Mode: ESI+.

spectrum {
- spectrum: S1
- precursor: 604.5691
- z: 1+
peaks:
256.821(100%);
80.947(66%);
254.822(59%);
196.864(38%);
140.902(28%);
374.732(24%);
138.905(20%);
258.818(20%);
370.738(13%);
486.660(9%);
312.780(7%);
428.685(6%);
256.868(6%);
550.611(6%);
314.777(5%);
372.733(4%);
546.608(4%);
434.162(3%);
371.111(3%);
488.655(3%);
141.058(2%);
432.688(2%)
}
Likely inorganic or metal-containing ion. Confidence 0.80. It comes off at 70 s.

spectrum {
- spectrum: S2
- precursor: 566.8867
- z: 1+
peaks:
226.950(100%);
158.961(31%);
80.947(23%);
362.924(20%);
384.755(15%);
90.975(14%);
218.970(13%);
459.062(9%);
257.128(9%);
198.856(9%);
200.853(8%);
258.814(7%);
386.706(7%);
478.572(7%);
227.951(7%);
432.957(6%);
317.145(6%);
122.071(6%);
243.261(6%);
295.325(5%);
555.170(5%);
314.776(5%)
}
Likely inorganic or metal-containing ion. Confidence 0.65. It comes off at 60 s.

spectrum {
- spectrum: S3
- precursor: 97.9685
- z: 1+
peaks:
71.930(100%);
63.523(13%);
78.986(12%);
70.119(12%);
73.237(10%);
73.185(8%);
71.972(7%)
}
Likely inorganic or metal-containing ion. This scan alone may not settle the call. Confidence 0.77. It comes off at 54 s.

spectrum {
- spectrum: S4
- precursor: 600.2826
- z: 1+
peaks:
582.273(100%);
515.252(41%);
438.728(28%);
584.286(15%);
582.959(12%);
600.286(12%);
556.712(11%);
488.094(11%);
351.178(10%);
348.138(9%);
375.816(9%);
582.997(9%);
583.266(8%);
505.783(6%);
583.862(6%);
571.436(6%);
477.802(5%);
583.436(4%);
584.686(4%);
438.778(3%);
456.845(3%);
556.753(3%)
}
Losses from the precursor: H2O to 582.273. It comes off at 49 s.

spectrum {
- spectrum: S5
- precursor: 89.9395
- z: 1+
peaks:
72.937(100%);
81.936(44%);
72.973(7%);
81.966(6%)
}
Likely inorganic or metal-containing ion. Confidence 0.65. It comes off at 46 s.

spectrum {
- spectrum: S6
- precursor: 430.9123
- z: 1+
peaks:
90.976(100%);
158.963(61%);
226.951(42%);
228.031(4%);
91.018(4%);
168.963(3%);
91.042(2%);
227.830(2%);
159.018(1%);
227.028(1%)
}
Likely inorganic or metal-containing ion. Confidence 0.80. It comes off at 59 s.

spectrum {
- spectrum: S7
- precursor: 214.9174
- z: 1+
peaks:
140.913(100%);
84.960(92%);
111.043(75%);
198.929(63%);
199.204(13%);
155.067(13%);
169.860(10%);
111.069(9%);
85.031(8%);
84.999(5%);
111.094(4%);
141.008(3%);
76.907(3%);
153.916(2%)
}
Likely inorganic or metal-containing ion. Confidence 0.80. It comes off at 44 s.

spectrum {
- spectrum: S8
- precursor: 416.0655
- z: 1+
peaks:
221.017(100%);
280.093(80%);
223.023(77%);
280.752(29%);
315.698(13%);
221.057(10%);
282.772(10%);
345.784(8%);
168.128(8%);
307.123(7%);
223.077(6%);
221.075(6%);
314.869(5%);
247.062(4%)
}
No confident match or formula. It comes off at 62 s.

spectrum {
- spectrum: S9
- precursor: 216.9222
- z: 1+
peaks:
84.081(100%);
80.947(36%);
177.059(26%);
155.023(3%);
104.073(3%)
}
Reads as salt cluster ion (C2O2ClF3Na3+). This scan alone may not settle the call. Confidence 0.95. It comes off at 62 s.

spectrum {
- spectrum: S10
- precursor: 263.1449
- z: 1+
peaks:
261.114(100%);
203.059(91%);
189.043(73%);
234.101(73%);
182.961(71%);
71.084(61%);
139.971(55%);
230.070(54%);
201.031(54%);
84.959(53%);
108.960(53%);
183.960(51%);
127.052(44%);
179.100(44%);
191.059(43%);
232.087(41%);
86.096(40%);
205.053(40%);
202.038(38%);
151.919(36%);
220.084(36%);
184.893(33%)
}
Best ion formula, uncertain: C8H19N6O4+. This scan alone may not settle the call. Some main peaks are unassigned, so the spectrum may be mixed. It comes off at 54 s.

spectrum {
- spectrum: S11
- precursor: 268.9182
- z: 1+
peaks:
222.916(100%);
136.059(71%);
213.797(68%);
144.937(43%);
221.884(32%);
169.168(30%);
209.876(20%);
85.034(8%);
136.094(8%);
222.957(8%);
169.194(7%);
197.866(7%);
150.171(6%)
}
Likely inorganic or metal-containing ion. Confidence 0.65. It comes off at 35 s.

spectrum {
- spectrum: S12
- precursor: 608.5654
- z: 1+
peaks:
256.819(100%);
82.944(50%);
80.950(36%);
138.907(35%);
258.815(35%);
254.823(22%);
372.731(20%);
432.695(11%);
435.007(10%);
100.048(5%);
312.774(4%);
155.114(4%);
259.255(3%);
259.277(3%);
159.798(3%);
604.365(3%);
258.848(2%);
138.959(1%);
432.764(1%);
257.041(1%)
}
Likely inorganic or metal-containing ion. Confidence 0.80. It comes off at 68 s.

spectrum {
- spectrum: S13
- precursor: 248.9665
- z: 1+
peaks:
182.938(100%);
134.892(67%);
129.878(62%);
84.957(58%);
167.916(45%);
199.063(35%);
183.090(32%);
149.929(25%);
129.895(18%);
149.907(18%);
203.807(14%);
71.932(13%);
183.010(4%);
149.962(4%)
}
Likely inorganic or metal-containing ion. Confidence 0.65. It comes off at 46 s.

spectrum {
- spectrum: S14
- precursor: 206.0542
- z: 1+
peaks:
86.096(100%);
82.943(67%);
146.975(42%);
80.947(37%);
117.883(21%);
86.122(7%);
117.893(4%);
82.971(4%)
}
The ion is C5H14NNaO4P+. This ion alone may not settle the call. Some main peaks are unassigned, so the spectrum may be mixed. It comes off at 71 s.

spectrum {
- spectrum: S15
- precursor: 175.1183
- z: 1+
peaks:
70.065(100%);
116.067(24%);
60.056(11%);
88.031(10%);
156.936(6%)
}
[M+H]+ of C6H14N4O2; a weak lead is Arginine, NC(N)=NCCCC(N)C(=O)O or something close to it. Confidence 0.64. It comes off at 67 s.
Chance of each structure for C6H14N4O2 [M+H]+: 0.32 Arginine, NC(N)=NCCCC(N)C(=O)O; 0.68 other
Annotated peaks: 70.065: C4H8N+

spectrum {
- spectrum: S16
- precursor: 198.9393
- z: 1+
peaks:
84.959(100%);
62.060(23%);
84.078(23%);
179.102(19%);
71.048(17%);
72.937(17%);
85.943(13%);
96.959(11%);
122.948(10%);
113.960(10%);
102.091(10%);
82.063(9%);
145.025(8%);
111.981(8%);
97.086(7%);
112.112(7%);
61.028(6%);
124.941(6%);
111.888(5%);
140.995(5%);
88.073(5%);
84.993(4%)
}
Not annotated. It comes off at 54 s.

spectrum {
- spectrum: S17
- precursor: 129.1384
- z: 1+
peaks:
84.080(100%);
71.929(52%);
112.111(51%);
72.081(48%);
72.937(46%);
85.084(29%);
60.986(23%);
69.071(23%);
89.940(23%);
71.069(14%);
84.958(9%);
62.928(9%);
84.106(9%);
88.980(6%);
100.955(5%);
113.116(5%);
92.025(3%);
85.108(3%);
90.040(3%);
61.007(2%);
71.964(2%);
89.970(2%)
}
The ion is C7H17N2+. May be an in-source fragment. It comes off at 48 s.

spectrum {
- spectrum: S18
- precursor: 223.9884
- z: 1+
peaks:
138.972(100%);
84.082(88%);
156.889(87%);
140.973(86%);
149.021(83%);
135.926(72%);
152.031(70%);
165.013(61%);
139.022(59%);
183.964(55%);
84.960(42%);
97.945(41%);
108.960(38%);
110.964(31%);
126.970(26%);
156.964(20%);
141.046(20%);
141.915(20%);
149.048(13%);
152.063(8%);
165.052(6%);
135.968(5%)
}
Likely inorganic or metal-containing ion. This scan alone may not settle the call. Confidence 0.78. It comes off at 54 s.

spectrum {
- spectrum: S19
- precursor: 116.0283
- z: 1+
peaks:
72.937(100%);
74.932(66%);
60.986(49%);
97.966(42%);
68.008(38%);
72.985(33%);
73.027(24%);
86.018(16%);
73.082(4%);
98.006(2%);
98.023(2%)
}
Losses from the precursor: CH2O to 86.018. It comes off at 41 s.

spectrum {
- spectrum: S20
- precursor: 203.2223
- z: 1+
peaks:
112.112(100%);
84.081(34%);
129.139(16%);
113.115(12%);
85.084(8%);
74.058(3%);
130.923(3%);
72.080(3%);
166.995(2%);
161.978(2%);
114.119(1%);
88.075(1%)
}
Likely Spermine, NCCCNCCCCNCCCN (C10H26N4, [M+H]+). Some main peaks are unassigned, so the spectrum may be mixed. It comes off at 46 s.

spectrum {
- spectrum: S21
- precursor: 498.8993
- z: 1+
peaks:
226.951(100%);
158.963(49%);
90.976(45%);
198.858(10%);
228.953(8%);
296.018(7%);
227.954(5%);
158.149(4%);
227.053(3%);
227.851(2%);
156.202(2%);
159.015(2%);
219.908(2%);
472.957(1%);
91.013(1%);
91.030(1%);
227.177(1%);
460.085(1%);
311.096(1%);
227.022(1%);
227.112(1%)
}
Reads as salt cluster ion (C7H3O10F6Na6+). Confidence 0.96. It comes off at 60 s.

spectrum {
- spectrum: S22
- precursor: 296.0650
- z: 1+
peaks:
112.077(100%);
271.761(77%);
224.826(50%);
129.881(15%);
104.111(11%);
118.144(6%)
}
Best ion formula, uncertain: C8H20KNO6P+. This scan alone may not settle the call. Some main peaks are unassigned, so the spectrum may be mixed. It comes off at 65 s.

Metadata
Organism or sample type: Homo sapiens
Acquired on: 6540 Q-TOF LC/MS
Treatment: IL-12/IL-18 plus anti-CD3/CD28
Material: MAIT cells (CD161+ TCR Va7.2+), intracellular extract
Time: 16 h
Title: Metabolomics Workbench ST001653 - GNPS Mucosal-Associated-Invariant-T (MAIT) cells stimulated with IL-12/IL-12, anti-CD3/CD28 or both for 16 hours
